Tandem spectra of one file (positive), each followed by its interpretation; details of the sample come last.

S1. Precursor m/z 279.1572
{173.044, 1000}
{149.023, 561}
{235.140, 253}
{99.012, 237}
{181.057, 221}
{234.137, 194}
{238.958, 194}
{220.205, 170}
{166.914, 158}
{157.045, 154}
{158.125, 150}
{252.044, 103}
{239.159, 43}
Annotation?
Ion formula C16H23O4+; adduct and structure open. A better scan would help confirm this. Some main peaks are unassigned, so the spectrum may be mixed. Observed at 106 s.

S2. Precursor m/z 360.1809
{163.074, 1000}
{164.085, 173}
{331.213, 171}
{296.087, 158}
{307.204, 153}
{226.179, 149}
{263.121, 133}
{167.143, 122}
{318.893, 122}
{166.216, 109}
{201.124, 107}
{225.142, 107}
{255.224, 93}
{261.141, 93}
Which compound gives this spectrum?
Tentative composition C20H26NO5+. Observed at 131 s.

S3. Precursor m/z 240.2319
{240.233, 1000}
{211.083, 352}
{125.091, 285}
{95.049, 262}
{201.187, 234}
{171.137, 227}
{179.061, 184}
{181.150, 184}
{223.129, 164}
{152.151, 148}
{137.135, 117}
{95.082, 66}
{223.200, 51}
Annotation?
Tentative composition C15H30NO+. A better scan would help confirm this. Observed at 131 s.

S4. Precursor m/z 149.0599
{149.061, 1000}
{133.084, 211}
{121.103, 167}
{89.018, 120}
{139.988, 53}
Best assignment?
Tentative composition C9H9O2+. Observed at 142 s.

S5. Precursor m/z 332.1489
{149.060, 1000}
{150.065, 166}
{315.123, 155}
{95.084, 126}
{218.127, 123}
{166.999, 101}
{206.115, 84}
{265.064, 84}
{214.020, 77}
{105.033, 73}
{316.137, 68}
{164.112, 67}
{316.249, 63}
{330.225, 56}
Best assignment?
Precursor loses NH3 to 315.123. Tentative composition C18H22NO5+. Observed at 156 s.
Ranked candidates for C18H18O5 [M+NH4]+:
  0.26 Diethylene glycol dibenzoate, O=C(OCCOCCOC(=O)c1ccccc1)c1ccccc1
  0.74 other

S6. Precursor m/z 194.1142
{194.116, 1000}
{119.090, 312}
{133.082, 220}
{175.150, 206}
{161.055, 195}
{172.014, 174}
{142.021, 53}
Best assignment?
Tentative composition C9H17NNaO2+. Another ion of the same compound would help confirm this. Observed at 158 s.

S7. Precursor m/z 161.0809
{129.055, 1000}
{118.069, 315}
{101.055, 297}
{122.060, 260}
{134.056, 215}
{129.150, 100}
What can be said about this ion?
Precursor loses CH4O to 129.055. C7H13O4+; most likely C7H12O4 as [M+H]+. No structure assigned. Observed at 164 s.

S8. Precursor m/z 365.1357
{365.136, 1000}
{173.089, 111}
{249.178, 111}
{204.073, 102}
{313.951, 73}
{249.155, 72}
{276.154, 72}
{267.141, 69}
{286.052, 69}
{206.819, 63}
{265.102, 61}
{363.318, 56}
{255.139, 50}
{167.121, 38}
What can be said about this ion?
Ion formula C20H22NaO5+; adduct and structure open. Another ion of the same compound would help confirm this. Observed at 176 s.

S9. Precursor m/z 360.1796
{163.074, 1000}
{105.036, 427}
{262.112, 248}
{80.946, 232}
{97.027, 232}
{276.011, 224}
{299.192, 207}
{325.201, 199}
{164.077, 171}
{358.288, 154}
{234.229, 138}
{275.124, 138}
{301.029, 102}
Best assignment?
Tentative composition C20H26NO5+. Some main peaks are unassigned, so the spectrum may be mixed. Observed at 207 s.

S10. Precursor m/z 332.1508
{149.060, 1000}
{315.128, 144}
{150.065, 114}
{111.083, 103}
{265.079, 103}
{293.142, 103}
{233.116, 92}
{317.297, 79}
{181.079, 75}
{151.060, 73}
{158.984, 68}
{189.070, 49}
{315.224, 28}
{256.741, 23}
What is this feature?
Tentative composition C18H22NO5+. Observed at 225 s.
Ranked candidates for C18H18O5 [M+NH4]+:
  0.18 Diethylene glycol dibenzoate, O=C(OCCOCCOC(=O)c1ccccc1)c1ccccc1
  0.82 other

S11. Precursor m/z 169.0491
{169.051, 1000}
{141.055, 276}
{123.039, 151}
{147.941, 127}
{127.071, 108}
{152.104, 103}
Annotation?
Precursor loses CO to 141.055. C8H9O4+; most likely C8H8O4 as [M+H]+. No structure assigned. Observed at 237 s.

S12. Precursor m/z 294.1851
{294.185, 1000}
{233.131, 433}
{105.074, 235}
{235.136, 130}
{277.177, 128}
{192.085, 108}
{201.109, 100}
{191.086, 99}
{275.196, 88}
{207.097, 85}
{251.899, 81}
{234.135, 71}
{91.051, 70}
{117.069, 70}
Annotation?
Ion formula C20H24NO+; adduct and structure open. Observed at 252 s.

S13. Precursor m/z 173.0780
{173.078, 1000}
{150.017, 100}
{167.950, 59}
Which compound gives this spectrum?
Tentative composition C6H14NaO4+. A better scan would help confirm this. Observed at 273 s.

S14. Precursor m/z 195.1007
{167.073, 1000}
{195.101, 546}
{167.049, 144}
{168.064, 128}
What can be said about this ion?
Tentative composition C11H15O3+. Some main peaks are unassigned, so the spectrum may be mixed. Observed at 313 s.

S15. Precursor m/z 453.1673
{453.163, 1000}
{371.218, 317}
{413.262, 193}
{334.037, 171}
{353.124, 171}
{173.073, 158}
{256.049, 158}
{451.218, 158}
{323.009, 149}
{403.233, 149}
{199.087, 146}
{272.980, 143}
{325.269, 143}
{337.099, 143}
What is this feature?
Tentative composition C24H30KO6+. Another ion of the same compound would help confirm this. Observed at 316 s.

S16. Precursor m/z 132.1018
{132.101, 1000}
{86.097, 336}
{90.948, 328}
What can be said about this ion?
Precursor loses CH2O2 to 86.097. C6H14NO2+; most likely C6H13NO2 as [M+H]+. No structure assigned. A better scan would help confirm this. Observed at 331 s.
Ranked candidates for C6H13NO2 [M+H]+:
  0.21 Isoleucine, CCC(C)C(N)C(=O)O
  0.05 Leucine, CC(C)CC(N)C(=O)O
  0.74 other

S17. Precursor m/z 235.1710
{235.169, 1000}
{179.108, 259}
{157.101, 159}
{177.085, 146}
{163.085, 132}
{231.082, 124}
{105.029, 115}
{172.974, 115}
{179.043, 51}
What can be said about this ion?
Precursor loses C4H8 to 179.108. Observed at 356 s.

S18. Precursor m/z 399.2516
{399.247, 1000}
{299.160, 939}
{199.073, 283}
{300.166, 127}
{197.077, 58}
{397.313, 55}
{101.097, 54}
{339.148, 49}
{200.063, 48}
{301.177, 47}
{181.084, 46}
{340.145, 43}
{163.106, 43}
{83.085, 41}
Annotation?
[M+H]+ of C18H39O7P; best candidate, uncertain: Tri(butoxyethyl)phosphate, CCCCOCCOP(=O)(OCCOCCCC)OCCOCCCC. Likely class: Organic phosphoric acids and derivatives. Observed at 370 s.
Ranked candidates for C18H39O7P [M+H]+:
  0.76 Tri(butoxyethyl)phosphate, CCCCOCCOP(=O)(OCCOCCCC)OCCOCCCC
  0.07 tris[1-(2-methylpropoxy)ethyl] phosphate, CC(C)COC(C)OP(=O)(OC(C)OCC(C)C)OC(C)OCC(C)C
  0.17 other

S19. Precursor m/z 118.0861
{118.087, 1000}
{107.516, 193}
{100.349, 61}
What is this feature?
Tentative composition C5H12NO2+. A better scan would help confirm this. Observed at 376 s.

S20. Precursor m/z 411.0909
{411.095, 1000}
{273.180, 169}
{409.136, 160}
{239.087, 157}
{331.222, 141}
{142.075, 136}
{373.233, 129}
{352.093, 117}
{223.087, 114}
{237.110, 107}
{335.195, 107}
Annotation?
Tentative composition C20H15F3N2NaO3+. Another ion of the same compound would help confirm this. Observed at 382 s.

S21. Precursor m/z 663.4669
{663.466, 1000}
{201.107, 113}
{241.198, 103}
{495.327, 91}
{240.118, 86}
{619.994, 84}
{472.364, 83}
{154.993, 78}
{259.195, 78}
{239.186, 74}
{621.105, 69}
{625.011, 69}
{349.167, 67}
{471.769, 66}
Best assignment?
Tentative composition C33H68NaO11+. Another ion of the same compound would help confirm this. Observed at 413 s.

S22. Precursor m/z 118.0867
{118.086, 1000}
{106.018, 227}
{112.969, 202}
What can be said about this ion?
Ion formula C5H12NO2+; adduct and structure open. A better scan would help confirm this. Observed at 417 s.

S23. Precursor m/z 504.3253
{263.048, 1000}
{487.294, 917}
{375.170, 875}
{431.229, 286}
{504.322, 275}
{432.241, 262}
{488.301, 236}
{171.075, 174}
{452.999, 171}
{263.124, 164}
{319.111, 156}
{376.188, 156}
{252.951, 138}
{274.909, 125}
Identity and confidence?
Tentative composition C29H47NO4P+. Observed at 424 s.
Ranked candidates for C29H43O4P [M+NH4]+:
  0.47 CC(C)(C)c1cc2c(c(C(C)(C)C)c1)OP(=O)(O)Oc1c(cc(C(C)(C)C)cc1C(C)(C)C)C2
  0.53 other

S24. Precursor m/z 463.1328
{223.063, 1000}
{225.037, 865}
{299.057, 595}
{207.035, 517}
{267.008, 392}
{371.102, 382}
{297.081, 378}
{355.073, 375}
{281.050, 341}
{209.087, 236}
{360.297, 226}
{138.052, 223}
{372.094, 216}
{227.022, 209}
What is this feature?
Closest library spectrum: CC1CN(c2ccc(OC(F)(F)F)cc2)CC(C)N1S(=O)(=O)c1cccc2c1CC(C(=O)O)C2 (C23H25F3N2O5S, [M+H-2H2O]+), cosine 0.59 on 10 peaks; too weak to name it. Observed at 426 s.

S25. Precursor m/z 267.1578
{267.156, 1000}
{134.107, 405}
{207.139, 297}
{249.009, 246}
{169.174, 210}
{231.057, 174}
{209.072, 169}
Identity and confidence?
Tentative composition C13H24NaO4+. A better scan would help confirm this. Observed at 441 s.

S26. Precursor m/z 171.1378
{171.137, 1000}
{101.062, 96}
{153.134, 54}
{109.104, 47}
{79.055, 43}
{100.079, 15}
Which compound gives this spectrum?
C10H19O2+; most likely C10H18O2 as [M+H]+. No structure assigned. Observed at 447 s.

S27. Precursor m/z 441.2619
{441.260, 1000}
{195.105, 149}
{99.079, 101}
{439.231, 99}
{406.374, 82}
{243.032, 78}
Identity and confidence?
Tentative composition C27H37O5+. Observed at 448 s.

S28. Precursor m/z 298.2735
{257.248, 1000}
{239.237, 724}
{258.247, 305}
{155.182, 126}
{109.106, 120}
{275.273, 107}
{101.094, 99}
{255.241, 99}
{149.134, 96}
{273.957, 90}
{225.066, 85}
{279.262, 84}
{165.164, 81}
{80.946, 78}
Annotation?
Tentative composition C18H36NO2+. A better scan would help confirm this. Observed at 459 s.

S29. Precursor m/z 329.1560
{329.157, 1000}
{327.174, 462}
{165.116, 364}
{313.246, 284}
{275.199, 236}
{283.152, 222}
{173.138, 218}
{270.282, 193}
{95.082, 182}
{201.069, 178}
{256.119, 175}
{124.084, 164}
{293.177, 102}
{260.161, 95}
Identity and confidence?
Precursor loses CH2O2 to 283.152. Low-mass fragments fit 173.138 C7H17N4O+. Observed at 460 s.

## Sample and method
Mass spectrometer: maXis
Run type: blank
Project: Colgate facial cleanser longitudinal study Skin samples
